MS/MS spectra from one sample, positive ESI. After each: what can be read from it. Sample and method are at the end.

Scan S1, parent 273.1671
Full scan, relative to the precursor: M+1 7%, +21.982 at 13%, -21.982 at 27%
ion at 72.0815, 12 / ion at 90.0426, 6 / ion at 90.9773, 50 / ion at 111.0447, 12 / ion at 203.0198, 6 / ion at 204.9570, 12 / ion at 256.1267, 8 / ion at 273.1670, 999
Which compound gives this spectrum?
By mass alone: 72.0815 C4H10N+. RT = 28 s Energy setting: 40.

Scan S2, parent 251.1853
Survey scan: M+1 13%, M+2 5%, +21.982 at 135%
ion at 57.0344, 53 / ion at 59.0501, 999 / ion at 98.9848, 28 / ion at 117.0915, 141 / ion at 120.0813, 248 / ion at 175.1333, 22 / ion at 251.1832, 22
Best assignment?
Tentative formulas, best first: C12H27O5+ (65% of fragment height). The first would be C12H26O5 as [M+H]+. Assuming C12H27O5+: fragments: 117.0915 C6H13O2+, 59.0501 C3H7O+, 57.0344 C3H5O+. RT = 30 s Energy setting: 40.

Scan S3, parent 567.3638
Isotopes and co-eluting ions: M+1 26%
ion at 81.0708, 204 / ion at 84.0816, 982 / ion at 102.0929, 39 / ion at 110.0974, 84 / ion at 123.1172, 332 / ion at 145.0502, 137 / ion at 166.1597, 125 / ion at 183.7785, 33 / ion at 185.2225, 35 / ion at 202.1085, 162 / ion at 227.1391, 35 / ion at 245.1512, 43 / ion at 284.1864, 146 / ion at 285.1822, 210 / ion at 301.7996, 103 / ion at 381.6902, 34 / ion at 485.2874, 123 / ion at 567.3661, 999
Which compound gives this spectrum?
Tentative formulas, best first: C30H51N2O8+ (70% of fragment height). Assuming C30H51N2O8+: fragment formulas: 485.2874 C24H41N2O8+, 285.1822 C14H25N2O4+, 245.1512 C11H21N2O4+, 202.1085 C9H16NO4+, 166.1597 C11H20N+, 145.0502 C6H9O4+, 123.1172 C9H15+, 110.0974 C7H12N+, 84.0816 C5H10N+, 81.0708 C6H9+. RT = 29 s Energy setting: 40.

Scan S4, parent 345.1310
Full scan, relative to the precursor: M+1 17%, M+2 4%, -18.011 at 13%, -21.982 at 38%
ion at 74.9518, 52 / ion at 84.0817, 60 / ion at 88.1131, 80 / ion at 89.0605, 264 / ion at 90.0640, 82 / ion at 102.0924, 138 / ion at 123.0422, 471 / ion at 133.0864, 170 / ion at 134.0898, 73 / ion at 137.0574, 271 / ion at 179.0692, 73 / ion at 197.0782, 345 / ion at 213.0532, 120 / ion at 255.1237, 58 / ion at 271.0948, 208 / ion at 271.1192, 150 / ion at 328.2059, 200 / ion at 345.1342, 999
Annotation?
By mass alone: 133.0864 C6H13O3+, 102.0924 C5H12NO+, 89.0605 C4H9O2+, 88.1131 C5H14N+, 84.0817 C5H10N+. RT = 28 s Energy setting: 40.

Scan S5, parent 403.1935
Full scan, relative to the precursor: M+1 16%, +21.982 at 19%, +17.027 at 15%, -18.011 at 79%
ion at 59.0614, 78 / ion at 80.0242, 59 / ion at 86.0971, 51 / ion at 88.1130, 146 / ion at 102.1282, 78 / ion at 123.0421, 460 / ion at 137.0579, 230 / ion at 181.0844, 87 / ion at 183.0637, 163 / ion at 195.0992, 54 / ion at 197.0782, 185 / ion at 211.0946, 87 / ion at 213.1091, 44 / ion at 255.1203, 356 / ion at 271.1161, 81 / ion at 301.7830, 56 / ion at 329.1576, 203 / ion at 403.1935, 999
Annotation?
By mass alone: 102.1282 C6H16N+, 88.1130 C5H14N+, 86.0971 C5H12N+. RT = 29 s Energy setting: 40.

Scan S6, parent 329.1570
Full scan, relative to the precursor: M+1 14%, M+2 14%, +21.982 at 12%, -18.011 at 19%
ion at 80.0241, 42 / ion at 83.0117, 22 C2H4NaO2+ / ion at 88.1130, 44 / ion at 89.0608, 23 C4H9O2+ / ion at 95.0478, 35 C4H8NaO+ / ion at 98.9849, 200 / ion at 102.1286, 24 / ion at 123.0423, 190 C5H8NaO2+ / ion at 125.0218, 31 C4H6NaO3+ / ion at 137.0576, 163 C6H10NaO2+ / ion at 138.0658, 60 / ion at 165.0529, 26 C7H10NaO3+ / ion at 181.0844, 119 C8H14NaO3+ / ion at 183.0630, 173 C7H12NaO4+ / ion at 197.0791, 138 C8H14NaO4+ / ion at 255.1209, 262 / ion at 301.1272, 38 C12H22NaO7+ loss of C2H4 / ion at 329.1586, 999 C14H26NaO7+ precursor
What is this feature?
Ion C14H26NaO7+, likely [M+Na]+ of C14H26O7; structure open. This scan alone may not settle the call. (p = 0.77). RT = 28 s Energy setting: 40.

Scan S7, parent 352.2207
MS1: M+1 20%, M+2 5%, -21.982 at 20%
ion at 81.0707, 33 C6H9+ / ion at 84.0817, 37 C5H10N+ / ion at 88.0524, 11 / ion at 88.0577, 12 / ion at 95.0863, 16 C7H11+ / ion at 97.0656, 25 C6H9O+ / ion at 99.0445, 14 C5H7O2+ / ion at 101.0604, 11 C5H9O2+ / ion at 102.0921, 70 C5H12NO+ / ion at 103.0956, 16 / ion at 113.0608, 18 C6H9O2+ / ion at 123.1169, 27 C9H15+ / ion at 124.1211, 10 / ion at 131.0713, 16 C6H11O3+ / ion at 145.0493, 15 / ion at 202.1078, 18 C9H16NO4+ / ion at 301.7820, 9 / ion at 352.2212, 999 C16H31N3NaO4+ precursor
Identity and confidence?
Tentative composition C16H31N3NaO4+. This spectrum alone may not be enough to confirm it. (p = 0.68). RT = 28 s Energy setting: 40.

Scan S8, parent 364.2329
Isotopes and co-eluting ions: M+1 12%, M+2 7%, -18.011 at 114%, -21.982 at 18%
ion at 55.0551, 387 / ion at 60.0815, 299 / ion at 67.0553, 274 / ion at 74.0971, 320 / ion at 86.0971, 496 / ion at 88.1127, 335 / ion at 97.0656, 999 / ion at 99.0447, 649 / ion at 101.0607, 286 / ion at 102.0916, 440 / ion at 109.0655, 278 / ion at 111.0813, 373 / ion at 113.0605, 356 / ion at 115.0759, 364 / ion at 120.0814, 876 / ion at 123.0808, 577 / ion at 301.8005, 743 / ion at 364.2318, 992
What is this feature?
By mass alone: 123.0808 C8H11O+, 120.0814 C8H10N+, 115.0759 C6H11O2+, 113.0605 C6H9O2+, 111.0813 C7H11O+, 109.0655 C7H9O+, 102.0916 C5H12NO+, 101.0607 C5H9O2+, 99.0447 C5H7O2+, 97.0656 C6H9O+, 88.1127 C5H14N+, 86.0971 C5H12N+, 74.0971 C4H12N+, 60.0815 C3H10N+, 55.0551 C4H7+. RT = 30 s Energy setting: 40.

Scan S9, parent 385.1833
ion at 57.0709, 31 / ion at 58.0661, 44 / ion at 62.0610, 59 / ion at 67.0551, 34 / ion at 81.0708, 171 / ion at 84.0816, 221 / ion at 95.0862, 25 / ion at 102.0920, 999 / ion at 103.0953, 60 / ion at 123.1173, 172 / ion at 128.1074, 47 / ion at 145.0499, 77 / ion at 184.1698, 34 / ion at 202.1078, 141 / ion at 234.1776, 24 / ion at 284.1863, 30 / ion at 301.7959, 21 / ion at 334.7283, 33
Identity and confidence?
By mass alone: 123.1173 C9H15+, 102.0920 C5H12NO+, 84.0816 C5H10N+, 81.0708 C6H9+, 62.0610 C2H8NO+. The spectrum may be mixed. RT = 30 s Energy setting: 40.

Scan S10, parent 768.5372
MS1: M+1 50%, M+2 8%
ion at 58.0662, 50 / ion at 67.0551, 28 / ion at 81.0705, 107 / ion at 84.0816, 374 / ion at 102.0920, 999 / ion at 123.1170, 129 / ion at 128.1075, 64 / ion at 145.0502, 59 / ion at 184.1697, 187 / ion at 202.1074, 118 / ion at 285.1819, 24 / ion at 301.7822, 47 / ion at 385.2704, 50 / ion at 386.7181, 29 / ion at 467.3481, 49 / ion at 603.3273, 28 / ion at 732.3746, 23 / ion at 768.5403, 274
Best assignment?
By mass alone: 128.1075 C7H14NO+, 102.0920 C5H12NO+, 84.0816 C5H10N+, 81.0705 C6H9+. RT = 30 s Energy setting: 40.

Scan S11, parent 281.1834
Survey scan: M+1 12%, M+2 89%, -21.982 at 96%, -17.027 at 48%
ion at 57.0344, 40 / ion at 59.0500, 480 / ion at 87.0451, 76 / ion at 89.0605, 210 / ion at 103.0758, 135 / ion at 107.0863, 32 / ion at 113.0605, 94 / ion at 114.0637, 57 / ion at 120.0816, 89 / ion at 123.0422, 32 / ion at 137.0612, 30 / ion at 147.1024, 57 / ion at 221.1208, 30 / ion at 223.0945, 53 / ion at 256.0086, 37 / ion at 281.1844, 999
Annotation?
By mass alone: 147.1024 C7H15O3+, 113.0605 C6H9O2+, 103.0758 C5H11O2+, 89.0605 C4H9O2+, 87.0451 C4H7O2+, 59.0500 C3H7O+, 57.0344 C3H5O+. Tentative formulas, best first: C13H26N2NaO3+ (80% of fragment height). RT = 29 s Energy setting: 40.

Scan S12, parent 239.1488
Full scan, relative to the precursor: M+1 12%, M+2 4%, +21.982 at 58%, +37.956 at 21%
ion at 89.0605, 999 C4H9O2+ (piece *CCOCCO) / ion at 133.0863, 433 C6H13O3+ (piece *CCOCCOCCO) / ion at 151.0971, 30 / ion at 177.1127, 65 C8H17O4+ (piece *CCOCCOCCOCCO) / ion at 195.1234, 29
Annotation?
Likely pentaethylene glycol, OCCOCCOCCOCCOCCO (C10H22O6, [M+H]+). Class: Organooxygen compounds. (p = 0.90). RT = 28 s Energy setting: 40.
Chance of each structure for C10H22O6 [M+H]+: pentaethylene glycol, OCCOCCOCCOCCOCCO (0.90); something else (0.10)

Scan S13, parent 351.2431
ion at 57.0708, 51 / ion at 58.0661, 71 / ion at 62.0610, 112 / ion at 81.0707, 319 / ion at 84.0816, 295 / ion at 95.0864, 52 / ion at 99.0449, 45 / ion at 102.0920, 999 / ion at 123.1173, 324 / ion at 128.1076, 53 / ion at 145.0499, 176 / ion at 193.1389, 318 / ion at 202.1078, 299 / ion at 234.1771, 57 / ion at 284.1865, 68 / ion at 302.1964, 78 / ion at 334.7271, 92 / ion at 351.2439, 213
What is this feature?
Tentative formulas, best first: C23H31N2O+ (50% of fragment height). The first would be C23H30N2O as [M+H]+. Assuming C23H31N2O+: peaks explained: 128.1076 C7H14NO+, 123.1173 C9H15+, 102.0920 C5H12NO+, 95.0864 C7H11+, 84.0816 C5H10N+, 81.0707 C6H9+, 62.0610 C2H8NO+, 58.0661 C3H8N+, 57.0708 C4H9+. The spectrum may be mixed. RT = 29 s Energy setting: 40.

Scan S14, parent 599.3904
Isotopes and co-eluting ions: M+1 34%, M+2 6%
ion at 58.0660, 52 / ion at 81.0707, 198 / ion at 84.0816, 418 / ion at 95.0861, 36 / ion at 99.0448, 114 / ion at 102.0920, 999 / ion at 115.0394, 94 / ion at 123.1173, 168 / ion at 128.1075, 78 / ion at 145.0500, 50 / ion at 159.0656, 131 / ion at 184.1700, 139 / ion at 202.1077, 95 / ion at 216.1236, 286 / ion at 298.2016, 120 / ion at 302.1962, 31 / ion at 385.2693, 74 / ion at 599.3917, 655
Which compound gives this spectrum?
By mass alone: 128.1075 C7H14NO+, 123.1173 C9H15+, 115.0394 C5H7O3+, 102.0920 C5H12NO+, 99.0448 C5H7O2+, 84.0816 C5H10N+, 81.0707 C6H9+, 58.0660 C3H8N+. RT = 27 s Energy setting: 40.

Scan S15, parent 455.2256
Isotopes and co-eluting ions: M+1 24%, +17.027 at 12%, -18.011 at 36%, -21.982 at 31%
ion at 85.0294, 77 C4H5O2+ / ion at 89.9350, 61 / ion at 123.0424, 146 C5H8NaO2+ / ion at 181.0844, 74 C8H14NaO3+ / ion at 189.9980, 63 / ion at 209.0793, 166 C9H14NaO4+ / ion at 265.1171, 81 / ion at 267.1181, 103 / ion at 301.7765, 103 / ion at 301.8095, 79 / ion at 306.1401, 73 / ion at 308.1610, 107 / ion at 364.1737, 102 / ion at 414.7536, 64 / ion at 455.2286, 999 C21H36NaO9+ precursor
What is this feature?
Tentative composition C21H36NaO9+. This spectrum alone may not be enough to confirm it. (p = 0.68). RT = 30 s Energy setting: 40.

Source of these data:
Organism or sample type: Homo sapiens; Rickettsia parkeri
Acquired on: Thermo Q Exactive HF hybrid Orbitrap
Sample metadata: treatment: Rickettsia parkeri infection; material: A549 cells; strain: A549; time: 4 days
Data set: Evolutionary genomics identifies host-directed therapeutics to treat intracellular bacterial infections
